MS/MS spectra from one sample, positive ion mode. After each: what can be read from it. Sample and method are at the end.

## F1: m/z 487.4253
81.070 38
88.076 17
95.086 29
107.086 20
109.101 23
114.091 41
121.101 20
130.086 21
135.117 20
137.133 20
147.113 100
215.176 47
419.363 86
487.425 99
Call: Small ions: 147.113 C6H15N2O2+, 137.133 C10H17+, 135.117 C10H15+, 130.086 C6H12NO2+, 121.101 C9H13+, 114.091 C6H12NO+, 109.101 C8H13+, 107.086 C8H11+, 95.086 C7H11+, 88.076 C4H10NO+, 81.070 C6H9+. Observed at 10.5 min.

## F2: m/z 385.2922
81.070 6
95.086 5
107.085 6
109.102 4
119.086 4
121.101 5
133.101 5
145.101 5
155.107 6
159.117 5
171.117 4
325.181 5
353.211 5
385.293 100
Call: Small ions: 171.117 C13H15+, 159.117 C12H15+, 155.107 C9H15O2+, 133.101 C10H13+, 121.101 C9H13+, 119.086 C9H11+, 109.102 C8H13+, 107.085 C8H11+, 95.086 C7H11+, 81.070 C6H9+. Observed at 10.7 min.

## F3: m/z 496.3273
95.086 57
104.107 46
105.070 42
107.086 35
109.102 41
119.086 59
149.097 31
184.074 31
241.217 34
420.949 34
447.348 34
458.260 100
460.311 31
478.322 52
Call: Small ions: 149.097 C10H13O+, 119.086 C9H11+, 109.102 C8H13+, 107.086 C8H11+, 105.070 C8H9+, 104.107 C5H14NO+, 95.086 C7H11+. Often a marker: 104.107 (choline); isomers are possible. Observed at 10.8 min.

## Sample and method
Source given for the study: environmental samples
Instrument: Q Exactive
Study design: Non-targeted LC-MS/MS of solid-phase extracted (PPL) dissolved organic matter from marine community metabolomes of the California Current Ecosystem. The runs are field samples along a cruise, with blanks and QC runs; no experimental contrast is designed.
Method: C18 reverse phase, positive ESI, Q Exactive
Material: seawater dissolved organic matter
Latitude and longitude as deposited: 34.85 N, 121.53 W
Extract: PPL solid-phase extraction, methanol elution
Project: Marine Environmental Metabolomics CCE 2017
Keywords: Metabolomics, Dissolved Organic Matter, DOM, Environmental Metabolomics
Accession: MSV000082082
